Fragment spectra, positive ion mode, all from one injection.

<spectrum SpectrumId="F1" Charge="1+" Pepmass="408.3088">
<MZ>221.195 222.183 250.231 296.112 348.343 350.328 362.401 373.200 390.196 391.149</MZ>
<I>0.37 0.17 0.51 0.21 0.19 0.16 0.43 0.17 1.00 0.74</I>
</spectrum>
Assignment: Ion formula probably C22H43NNaO4+. A better scan would help confirm this. Much of the strong signal is not assigned to this ion. Observed at 10.2 min.

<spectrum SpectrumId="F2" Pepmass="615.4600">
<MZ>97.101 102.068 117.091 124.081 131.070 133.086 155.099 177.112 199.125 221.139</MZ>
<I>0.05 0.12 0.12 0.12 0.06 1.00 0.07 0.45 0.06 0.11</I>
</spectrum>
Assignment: Low-mass fragments fit 133.086 C6H13O3+, 131.070 C6H11O3+, 117.091 C6H13O2+, 97.101 C7H13+. Candidate ion formulas, none certain: C36H64NaO6+ 0.13. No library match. Observed at 10.3 min.

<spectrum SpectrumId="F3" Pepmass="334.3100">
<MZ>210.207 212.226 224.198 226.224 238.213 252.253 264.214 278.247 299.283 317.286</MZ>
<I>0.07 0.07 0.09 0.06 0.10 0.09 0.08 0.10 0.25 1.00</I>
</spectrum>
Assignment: Ion formula probably C22H40NO+. A better scan would help confirm this. Observed at 10.4 min.

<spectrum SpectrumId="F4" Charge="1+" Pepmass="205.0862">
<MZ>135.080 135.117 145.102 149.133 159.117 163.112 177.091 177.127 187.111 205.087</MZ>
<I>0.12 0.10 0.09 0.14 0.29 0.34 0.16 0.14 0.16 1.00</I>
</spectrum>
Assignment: Ion formula probably C12H13O3+. A better scan would help confirm this. Observed at 10.4 min.

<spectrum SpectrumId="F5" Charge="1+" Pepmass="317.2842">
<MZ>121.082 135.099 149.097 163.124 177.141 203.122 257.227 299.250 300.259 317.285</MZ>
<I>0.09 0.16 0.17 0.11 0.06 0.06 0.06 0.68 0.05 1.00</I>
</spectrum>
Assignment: Ion formula C22H37O+; adduct and structure open. A better scan would help confirm this. Observed at 10.5 min.

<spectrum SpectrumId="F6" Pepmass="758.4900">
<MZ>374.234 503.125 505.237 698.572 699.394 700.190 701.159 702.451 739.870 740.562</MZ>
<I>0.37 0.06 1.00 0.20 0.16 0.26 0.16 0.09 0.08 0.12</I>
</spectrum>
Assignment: Candidate ion formulas, none certain: C36H72NO15+ 0.18. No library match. Observed at 10.5 min.

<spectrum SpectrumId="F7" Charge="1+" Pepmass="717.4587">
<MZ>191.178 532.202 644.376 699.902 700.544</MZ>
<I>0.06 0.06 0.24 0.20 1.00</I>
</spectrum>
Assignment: Ion formula probably C42H61N4O6+. A better scan would help confirm this. Much of the strong signal is not assigned to this ion. Observed at 10.6 min.

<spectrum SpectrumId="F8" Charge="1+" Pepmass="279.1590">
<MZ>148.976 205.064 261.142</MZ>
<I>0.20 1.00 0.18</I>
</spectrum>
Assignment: Ion formula C16H23O4+; adduct and structure open. A better scan would help confirm this. Much of the strong signal is not assigned to this ion. Observed at 10.6 min.

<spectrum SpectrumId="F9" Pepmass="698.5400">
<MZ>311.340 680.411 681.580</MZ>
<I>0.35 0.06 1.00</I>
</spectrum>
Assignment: Ion formula probably C36H76NO11+. A better scan would help confirm this. Much of the strong signal is not assigned to this ion. Observed at 10.7 min.

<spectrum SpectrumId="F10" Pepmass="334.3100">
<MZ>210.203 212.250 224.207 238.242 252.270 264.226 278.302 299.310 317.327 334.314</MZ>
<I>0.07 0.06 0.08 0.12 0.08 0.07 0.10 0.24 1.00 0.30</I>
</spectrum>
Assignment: Ion formula probably C22H40NO+. A better scan would help confirm this. Much of the strong signal is not assigned to this ion. Observed at 10.7 min.

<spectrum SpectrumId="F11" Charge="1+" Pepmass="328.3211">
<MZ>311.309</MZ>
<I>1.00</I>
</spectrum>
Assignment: Ion formula C20H42NO2+; adduct and structure open. Much of the strong signal is not assigned to this ion. Observed at 10.9 min.

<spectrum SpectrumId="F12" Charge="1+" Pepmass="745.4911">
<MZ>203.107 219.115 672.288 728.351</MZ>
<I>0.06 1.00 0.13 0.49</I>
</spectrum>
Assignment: Ion formula probably C44H65N4O6+. This ion alone may not settle the call. Observed at 11.0 min.

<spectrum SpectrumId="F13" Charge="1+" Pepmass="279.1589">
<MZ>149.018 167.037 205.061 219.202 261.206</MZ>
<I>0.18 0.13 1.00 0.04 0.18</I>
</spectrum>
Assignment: Ion formula C16H23O4+; adduct and structure open. A better scan would help confirm this. Much of the strong signal is not assigned to this ion. Observed at 11.0 min.

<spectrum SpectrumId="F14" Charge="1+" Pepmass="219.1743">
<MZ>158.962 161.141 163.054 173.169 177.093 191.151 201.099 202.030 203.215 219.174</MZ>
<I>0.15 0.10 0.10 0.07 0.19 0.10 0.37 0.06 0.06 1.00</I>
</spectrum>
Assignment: Losses from the precursor: CH2O2 to 173.169. No formula scored well. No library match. Observed at 11.1 min.

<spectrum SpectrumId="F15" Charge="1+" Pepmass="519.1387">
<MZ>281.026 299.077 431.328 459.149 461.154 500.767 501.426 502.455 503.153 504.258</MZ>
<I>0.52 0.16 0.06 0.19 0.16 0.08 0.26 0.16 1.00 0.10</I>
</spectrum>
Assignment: Reads as siloxane background ion. A better scan would help confirm this. (p = 0.93). Observed at 11.1 min.

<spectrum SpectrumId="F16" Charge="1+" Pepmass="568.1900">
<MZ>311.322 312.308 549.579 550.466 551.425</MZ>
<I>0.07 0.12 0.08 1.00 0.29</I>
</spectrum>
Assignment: Reads as siloxane background ion. A better scan would help confirm this. (p = 0.89). Observed at 11.2 min.

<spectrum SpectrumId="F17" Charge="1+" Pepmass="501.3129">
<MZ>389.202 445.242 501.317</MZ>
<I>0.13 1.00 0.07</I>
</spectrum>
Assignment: Ion formula probably C30H46O4P+. A better scan would help confirm this. Much of the strong signal is not assigned to this ion. Observed at 11.4 min.

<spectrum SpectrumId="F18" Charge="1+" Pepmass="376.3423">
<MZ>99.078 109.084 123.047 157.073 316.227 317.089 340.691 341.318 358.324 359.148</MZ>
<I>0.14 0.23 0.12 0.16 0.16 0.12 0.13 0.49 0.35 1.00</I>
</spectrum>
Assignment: Ion formula probably C21H46NO4+. A better scan would help confirm this. Much of the strong signal is not assigned to this ion. Observed at 11.7 min.

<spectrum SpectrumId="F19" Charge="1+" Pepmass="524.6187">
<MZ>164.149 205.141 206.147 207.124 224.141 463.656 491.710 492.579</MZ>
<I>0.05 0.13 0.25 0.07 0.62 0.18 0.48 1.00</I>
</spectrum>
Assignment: Reads as inorganic or metal-containing ion. A better scan would help confirm this. (p = 0.78). Observed at 11.7 min.

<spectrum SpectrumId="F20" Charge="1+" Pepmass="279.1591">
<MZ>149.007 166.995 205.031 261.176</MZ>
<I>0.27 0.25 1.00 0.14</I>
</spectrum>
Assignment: Ion formula C16H23O4+; adduct and structure open. A better scan would help confirm this. Much of the strong signal is not assigned to this ion. Observed at 11.7 min.

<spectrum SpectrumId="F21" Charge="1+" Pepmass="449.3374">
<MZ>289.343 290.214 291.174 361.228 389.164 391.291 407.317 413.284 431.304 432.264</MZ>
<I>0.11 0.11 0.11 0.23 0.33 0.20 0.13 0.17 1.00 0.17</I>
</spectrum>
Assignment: Ion formula probably C26H45N2O4+. A better scan would help confirm this. Observed at 11.8 min.

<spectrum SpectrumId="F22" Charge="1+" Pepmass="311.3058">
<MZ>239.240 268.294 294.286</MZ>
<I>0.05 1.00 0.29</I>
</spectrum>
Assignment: Ion formula C19H39N2O+; adduct and structure open. A better scan would help confirm this. Much of the strong signal is not assigned to this ion. Observed at 11.9 min.

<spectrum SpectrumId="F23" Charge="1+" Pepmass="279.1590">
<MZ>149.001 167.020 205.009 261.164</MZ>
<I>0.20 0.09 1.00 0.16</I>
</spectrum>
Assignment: Ion formula C16H23O4+; adduct and structure open. A better scan would help confirm this. Much of the strong signal is not assigned to this ion. Observed at 12.3 min.

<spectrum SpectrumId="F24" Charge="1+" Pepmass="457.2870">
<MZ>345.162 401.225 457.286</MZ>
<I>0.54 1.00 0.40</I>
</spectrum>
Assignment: Ion C28H42O3P+, likely [M+H]+ of C28H41O3P; structure open. (p = 0.71). Observed at 12.3 min.
Chance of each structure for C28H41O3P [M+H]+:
- CC(C)(C)c1cc(C(C)(C)C)c2op(O)oc3c(C(C)(C)C)cc(C(C)(C)C)cc3c2c1, p=27%
- other, p=73%
Peaks:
- 457.286 precursor
- 401.225 C24H34O3P+ (C4H8 lost)
- 345.162 C20H26O3P+

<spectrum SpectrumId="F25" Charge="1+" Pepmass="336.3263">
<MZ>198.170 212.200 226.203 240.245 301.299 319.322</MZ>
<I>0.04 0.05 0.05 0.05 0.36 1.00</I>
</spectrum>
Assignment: Ion formula C22H42NO+; adduct and structure open. A better scan would help confirm this. Observed at 12.3 min.

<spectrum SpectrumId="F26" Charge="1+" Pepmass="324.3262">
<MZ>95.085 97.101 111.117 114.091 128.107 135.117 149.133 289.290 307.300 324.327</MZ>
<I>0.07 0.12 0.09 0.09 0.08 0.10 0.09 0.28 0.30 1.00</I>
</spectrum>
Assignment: Ion C21H42NO+, likely [M+H]+ of C21H41NO; structure open. Class: Fatty Acyls. (p = 0.94). Observed at 12.5 min.
Peaks:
- 324.327 precursor
- 307.300 C21H39O+ (NH3 lost)
- 289.290 C21H37+ (H2O + NH3 lost)
- 149.133 C11H17+
- 135.117 C10H15+
- 128.107 C7H14NO+
- 114.091 C6H12NO+
- 111.117 C8H15+
- 97.101 C7H13+
- 95.085 C7H11+

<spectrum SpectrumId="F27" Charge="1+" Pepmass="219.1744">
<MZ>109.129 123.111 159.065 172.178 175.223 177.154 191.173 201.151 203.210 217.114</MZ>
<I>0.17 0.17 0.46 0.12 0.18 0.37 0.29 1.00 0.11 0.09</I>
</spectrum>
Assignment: Ion formula probably C15H23O+. A better scan would help confirm this. Observed at 12.5 min.

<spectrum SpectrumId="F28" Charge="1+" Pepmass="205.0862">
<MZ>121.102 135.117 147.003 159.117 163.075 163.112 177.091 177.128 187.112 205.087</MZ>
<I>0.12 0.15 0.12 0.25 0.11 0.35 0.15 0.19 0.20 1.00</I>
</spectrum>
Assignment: Ion formula probably C12H13O3+. A better scan would help confirm this. Observed at 12.6 min.

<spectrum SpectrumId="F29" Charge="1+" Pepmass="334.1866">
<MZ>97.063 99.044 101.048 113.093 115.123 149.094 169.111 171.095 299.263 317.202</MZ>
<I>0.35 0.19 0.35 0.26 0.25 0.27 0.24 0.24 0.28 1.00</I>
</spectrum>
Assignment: Low-mass fragments fit 115.123 C6H15N2+, 99.044 C5H7O2+. No formula scored well. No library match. Observed at 12.8 min.

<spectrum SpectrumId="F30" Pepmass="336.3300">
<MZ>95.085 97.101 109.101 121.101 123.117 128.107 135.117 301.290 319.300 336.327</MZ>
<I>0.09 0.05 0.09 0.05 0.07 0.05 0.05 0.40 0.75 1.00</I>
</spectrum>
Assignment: Low-mass fragments fit 135.117 C10H15+, 128.107 C7H14NO+, 123.117 C9H15+, 121.101 C9H13+, 109.101 C8H13+, 97.101 C7H13+, 95.085 C7H11+. No formula scored well. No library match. Observed at 12.8 min.

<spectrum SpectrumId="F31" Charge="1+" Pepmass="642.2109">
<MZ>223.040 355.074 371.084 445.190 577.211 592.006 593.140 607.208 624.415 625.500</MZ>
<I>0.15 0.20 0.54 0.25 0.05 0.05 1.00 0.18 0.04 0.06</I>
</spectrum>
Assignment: Reads as siloxane background ion. A better scan would help confirm this. (p = 0.93). Observed at 13.0 min.

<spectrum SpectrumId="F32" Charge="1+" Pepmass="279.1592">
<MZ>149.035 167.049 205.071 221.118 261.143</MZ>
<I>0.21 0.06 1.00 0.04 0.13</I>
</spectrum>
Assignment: Ion formula C16H23O4+; adduct and structure open. A better scan would help confirm this. Much of the strong signal is not assigned to this ion. Observed at 13.0 min.

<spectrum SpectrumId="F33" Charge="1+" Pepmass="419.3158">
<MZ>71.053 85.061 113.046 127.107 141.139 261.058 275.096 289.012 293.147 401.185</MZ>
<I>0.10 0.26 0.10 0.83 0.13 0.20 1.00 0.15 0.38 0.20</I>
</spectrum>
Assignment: Ion formula C26H43O4+; adduct and structure open. A better scan would help confirm this. Much of the strong signal is not assigned to this ion. Observed at 13.1 min.

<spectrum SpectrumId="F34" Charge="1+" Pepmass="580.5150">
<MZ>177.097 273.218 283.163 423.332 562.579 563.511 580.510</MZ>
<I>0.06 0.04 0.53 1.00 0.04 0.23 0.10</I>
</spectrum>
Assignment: Ion formula probably C32H70NO7+. Class: Organooxygen compounds. A better scan would help confirm this. (p = 0.72). Observed at 13.2 min.
Chance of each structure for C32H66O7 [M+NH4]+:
- CCCCCCCCCCOCCOCCOCCOCCOCCOCCOCCCCCCCCCC, p=18%
- CCCCCCCCCCCCCCCCCCCCOCCOCCOCCOCCOCCOCCO (in silico), p=4%
- other, p=78%
Peaks:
- 580.510 precursor
- 423.332 C22H47O7+

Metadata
Acquired on: LTQ Velos ETD
Sample: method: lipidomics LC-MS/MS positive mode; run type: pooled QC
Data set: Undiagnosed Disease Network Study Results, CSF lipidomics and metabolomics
